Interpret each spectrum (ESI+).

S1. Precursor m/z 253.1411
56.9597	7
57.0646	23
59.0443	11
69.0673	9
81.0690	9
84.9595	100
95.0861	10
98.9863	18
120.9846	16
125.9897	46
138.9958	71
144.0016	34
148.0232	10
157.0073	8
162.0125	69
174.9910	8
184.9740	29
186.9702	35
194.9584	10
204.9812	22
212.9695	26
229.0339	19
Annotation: Best ion formula, uncertain: C14H21O4+. This spectrum alone may not be enough to confirm it. Much of the strong signal is not assigned to this ion. It comes off at 8.2 min.

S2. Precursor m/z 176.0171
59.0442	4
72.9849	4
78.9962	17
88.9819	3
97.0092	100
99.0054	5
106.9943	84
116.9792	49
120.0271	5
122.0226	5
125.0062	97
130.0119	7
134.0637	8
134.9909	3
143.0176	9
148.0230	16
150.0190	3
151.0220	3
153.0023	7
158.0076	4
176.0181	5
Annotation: Mass differences fit CO to 148.0230. Ranked ion formulas (unconfirmed): C6H7FNO2S+ (score 0.28, explains 58%). It comes off at 8.2 min.

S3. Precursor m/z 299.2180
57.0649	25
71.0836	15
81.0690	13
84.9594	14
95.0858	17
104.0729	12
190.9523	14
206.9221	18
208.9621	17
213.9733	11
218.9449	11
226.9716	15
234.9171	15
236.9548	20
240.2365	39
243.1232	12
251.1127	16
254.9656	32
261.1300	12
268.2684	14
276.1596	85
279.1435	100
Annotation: Low-mass fragments fit 95.0858 C7H11+. It comes off at 8.3 min.

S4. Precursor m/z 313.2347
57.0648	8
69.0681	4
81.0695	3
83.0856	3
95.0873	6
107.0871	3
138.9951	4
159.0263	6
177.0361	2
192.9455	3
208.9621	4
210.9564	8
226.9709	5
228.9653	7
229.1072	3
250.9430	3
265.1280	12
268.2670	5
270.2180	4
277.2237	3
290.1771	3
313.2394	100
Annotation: Low-mass fragments fit 83.0856 C6H11+, 81.0695 C6H9+. It comes off at 8.3 min.

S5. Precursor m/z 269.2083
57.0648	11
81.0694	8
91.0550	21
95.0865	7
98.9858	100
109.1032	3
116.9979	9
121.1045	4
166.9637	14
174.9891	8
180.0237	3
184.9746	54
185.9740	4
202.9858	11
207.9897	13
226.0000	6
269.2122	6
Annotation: Not annotated. It comes off at 8.4 min.

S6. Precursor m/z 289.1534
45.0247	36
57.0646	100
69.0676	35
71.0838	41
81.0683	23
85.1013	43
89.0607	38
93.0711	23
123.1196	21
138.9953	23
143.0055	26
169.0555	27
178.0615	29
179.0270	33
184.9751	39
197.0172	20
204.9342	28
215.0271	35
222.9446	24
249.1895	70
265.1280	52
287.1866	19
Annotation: Composition C12H27NaO4P+; not identified further. Another ion of the same compound would help confirm this. Much of the strong signal is not assigned to this ion. It comes off at 8.5 min.

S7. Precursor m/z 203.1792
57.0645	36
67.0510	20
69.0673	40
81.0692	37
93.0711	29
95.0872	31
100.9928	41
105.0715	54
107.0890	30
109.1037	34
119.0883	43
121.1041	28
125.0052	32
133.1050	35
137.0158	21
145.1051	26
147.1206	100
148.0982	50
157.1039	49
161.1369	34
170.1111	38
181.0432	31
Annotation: Best ion formula, uncertain: C15H23+. Much of the strong signal is not assigned to this ion. It comes off at 8.6 min.

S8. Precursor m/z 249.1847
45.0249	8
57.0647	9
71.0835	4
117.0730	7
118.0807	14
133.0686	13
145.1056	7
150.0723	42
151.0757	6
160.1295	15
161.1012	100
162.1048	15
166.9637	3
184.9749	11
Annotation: Best ion formula, uncertain: C16H25O2+. This scan alone may not settle the call. Much of the strong signal is not assigned to this ion. It comes off at 8.6 min.

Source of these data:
Sample origin: Taonia atomaria
Instrument: LCMS-qTOF
Preparation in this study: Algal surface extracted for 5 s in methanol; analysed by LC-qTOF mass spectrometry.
Sample metadata: extract: methanol, 5 s surface dip; material: algal surface extract
Title: Taonia atomaria EMPREINTES project
Keywords: Seaweed Surface Metabolomics
